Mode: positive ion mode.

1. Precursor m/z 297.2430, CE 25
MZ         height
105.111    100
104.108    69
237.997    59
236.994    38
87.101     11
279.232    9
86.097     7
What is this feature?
Ion formula probably C18H33O3+. Some main peaks are unassigned, so the spectrum may be mixed. The spectrum may be mixed. RT = 1.1 min

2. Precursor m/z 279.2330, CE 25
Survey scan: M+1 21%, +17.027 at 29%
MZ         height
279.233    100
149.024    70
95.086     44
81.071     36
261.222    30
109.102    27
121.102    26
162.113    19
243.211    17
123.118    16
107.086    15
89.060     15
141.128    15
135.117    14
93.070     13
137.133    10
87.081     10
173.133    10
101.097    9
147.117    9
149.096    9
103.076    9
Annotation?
The ion is C18H31O2+. Confidence 1.00. RT = 1.1 min.
Peak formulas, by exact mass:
- 81.071 C6H9+ loss of C12H22O2
- 87.081 C5H11O+ loss of C13H20O
- 93.070 C7H9+ loss of C11H22O2
- 95.086 C7H11+ loss of C11H20O2
- 101.097 C6H13O+ loss of C12H18O
- 103.076 C5H11O2+ loss of C13H20
- 107.086 C8H11+ loss of C10H20O2
- 109.102 C8H13+ loss of C10H18O2
- 121.102 C9H13+ loss of C9H18O2
- 123.118 C9H15+ loss of C9H16O2
- 137.133 C10H17+ loss of C8H14O2
- 141.128 C9H17O+ loss of C9H14O
- 147.117 C11H15+ loss of C7H16O2
- 279.233 precursor

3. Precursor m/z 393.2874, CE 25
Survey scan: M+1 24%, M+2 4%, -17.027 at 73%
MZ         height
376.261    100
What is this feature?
Ion formula probably C21H37N4O3+. This ion alone may not settle the call. RT = 1.1 min

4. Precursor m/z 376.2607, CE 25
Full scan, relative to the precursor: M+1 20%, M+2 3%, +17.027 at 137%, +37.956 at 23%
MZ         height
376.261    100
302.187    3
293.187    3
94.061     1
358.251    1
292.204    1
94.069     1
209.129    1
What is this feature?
Ion formula probably C21H34N3O3+. This ion alone may not settle the call. RT = 1.1 min

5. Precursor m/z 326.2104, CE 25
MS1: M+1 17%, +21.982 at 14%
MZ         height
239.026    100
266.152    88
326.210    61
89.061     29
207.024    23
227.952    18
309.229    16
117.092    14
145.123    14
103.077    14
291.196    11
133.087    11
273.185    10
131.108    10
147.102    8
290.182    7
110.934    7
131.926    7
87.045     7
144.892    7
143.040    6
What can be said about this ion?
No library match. No formula scored well. Low-mass fragments fit 145.123 C8H17O2+, 133.087 C6H13O3+, 131.108 C7H15O2+, 117.092 C6H13O2+, 103.077 C5H11O2+, 89.061 C4H9O2+, 87.045 C4H7O2+. Possible markers: 89.061 (polyethylene glycol unit). RT = 1.1 min

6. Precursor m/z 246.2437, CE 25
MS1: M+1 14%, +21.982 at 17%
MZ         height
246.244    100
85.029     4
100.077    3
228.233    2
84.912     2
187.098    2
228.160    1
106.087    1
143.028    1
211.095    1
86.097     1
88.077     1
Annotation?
The ion is C14H32NO2+. RT = 1.1 min

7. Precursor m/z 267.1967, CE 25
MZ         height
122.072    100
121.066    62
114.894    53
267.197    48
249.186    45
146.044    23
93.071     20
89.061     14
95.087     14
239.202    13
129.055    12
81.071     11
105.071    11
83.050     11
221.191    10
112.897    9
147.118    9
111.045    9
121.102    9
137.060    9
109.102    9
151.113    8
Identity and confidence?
The ion is C16H27O3+. The spectrum may be mixed. RT = 1.2 min

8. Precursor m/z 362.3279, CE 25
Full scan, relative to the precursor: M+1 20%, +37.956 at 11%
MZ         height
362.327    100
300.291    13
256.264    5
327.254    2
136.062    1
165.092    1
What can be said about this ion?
The ion is C20H44NO4+. A better scan would help confirm this. RT = 1.2 min

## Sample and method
Organism: Mus musculus
MS platform: Thermo Q Exactive Plus Orbitrap
Time: 16 weeks
Material: liver
Method: positive mode, reversed phase C18
Treatment: normal diet
Genotype: wild type
Sample: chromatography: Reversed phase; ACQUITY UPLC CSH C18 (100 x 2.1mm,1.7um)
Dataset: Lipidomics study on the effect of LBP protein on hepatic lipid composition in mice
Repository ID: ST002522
